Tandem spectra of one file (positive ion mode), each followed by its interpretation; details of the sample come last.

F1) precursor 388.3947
strong (>30%): 91.0540 [C7H7+] 388.3956 [C27H50N+ (precursor)]
medium (5-30%): 89.0594 220.2062 [C15H26N+] 296.3320
weak (<5%): 96.0267
What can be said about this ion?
Likely N-Benzyldimethylstearyl ammonium, CCCCCCCCCCCCCCCCCC[N+](C)(C)Cc1ccccc1 or a close isomer (C27H50N, [M]+). Class: Benzene and substituted derivatives. (p = 0.85). RT = 617 s.
Chance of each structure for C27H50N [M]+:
0.85 N-Benzyldimethylstearyl ammonium, CCCCCCCCCCCCCCCCCC[N+](C)(C)Cc1ccccc1
0.15 none of these

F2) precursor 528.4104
strong (>30%): 89.0595 [C4H9O2+] 133.0859 [C6H13O3+]
medium (5-30%): 71.0854 [C5H11+] 85.1011 [C6H13+] 177.1124 [C8H17O4+] 371.2288
weak (<5%): 87.0440 [C4H7O2+] 117.0910 [C6H13O2+] 229.2169 [C14H29O2+] 511.3854
Best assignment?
Likely CCCCCCCCCCOCCOCCOCCOCCOCCOCCOCCOCCO or a close isomer (C26H54O9, [M+NH4]+). Class: Organooxygen compounds. (p = 0.70). RT = 614 s.
Chance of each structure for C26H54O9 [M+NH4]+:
0.70 CCCCCCCCCCOCCOCCOCCOCCOCCOCCOCCOCCO
0.30 none of these

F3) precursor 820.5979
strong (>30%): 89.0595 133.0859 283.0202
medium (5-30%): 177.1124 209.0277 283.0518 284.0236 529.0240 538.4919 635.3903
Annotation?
Tentative composition C40H86NO15+. The call may need more than this one scan. RT = 622 s

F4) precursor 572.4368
strong (>30%): 89.0596 [C4H9O2+] 133.0860 [C6H13O3+]
medium (5-30%): 85.1011 [C6H13+] 87.0439 [C4H7O2+] 117.0909 [C6H13O2+] 177.1125 [C8H17O4+] 383.2448
weak (<5%): 73.0647 [C4H9O+] 109.1012 [C8H13+] 415.2570
Best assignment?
[M+NH4]+ of C28H58O10; a weak lead is CCCCCCCCCCOCCOCCOCCOCCOCCOCCOCCOCCOCCO or something close to it. Class: Organooxygen compounds. (p = 0.51). RT = 613 s.
Chance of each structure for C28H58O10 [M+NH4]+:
0.51 CCCCCCCCCCOCCOCCOCCOCCOCCOCCOCCOCCOCCO
0.04 CC(C)CCCCCCCOCCOCCOCCOCCOCCOCCOCCOCCOCCO
0.45 none of these

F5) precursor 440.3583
strong (>30%): 89.0595 [C4H9O2+] 133.0859 [C6H13O3+]
medium (5-30%): 71.0854 [C5H11+] 85.1010 [C6H13+] 87.0439 [C4H7O2+] 177.1129 [C8H17O4+] 239.1485 [C10H23O6+] 283.1763
weak (<5%): 69.0697 [C5H9+] 423.3346
What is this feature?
[M+NH4]+ of C22H46O7; a weak lead is CCCCCCCCCCOCCOCCOCCOCCOCCOCCO or something close to it. Class: Organooxygen compounds. (p = 0.62). RT = 615 s.
Chance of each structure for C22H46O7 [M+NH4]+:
0.62 CCCCCCCCCCOCCOCCOCCOCCOCCOCCO
0.06 CC(C)CCCCCCCOCCOCCOCCOCCOCCOCCO
0.32 none of these

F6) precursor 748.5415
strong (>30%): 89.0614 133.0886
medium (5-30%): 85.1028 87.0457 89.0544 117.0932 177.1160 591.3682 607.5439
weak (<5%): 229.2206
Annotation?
Tentative composition C36H78NO14+. This scan alone may not settle the call. Much of the strong signal is not assigned to this ion. RT = 610 s

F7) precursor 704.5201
strong (>30%): 89.0608 133.0878 563.5139 [C33H72O4P+]
medium (5-30%): 81.0709 83.0866 85.1023 87.0452 95.0868 117.0926 177.1149
Best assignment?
C38H75NO8P+; most likely C38H74NO8P as [M+H]+. No structure assigned. Class: Glycerophospholipids. (p = 0.78). RT = 609 s.
Chance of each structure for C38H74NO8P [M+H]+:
0.11 CCCCCCCCCCCCCCCC(=O)OCC(COP(=O)(O)OCCN)OC(=O)CCCCCCCC1CC1CCCCCC
0.05 CCCCCCCCCCCCCCCC(=O)OC(COC(=O)CCCCCCCC1CC1CCCCCC)COP(=O)(O)OCCN
0.84 none of these

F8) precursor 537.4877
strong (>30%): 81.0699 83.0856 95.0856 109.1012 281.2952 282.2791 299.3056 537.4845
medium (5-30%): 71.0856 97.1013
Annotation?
By mass alone: 109.1012 C8H13+, 97.1013 C7H13+, 95.0856 C7H11+, 83.0856 C6H11+, 81.0699 C6H9+, 71.0856 C5H11+. Formula: undetermined. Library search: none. RT = 613 s

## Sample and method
Organism: Escherichia coli
MS platform: Orbitrap ID-X
Method: Orbitrap ID-X LC-MS/MS
Extract: butanol
Project: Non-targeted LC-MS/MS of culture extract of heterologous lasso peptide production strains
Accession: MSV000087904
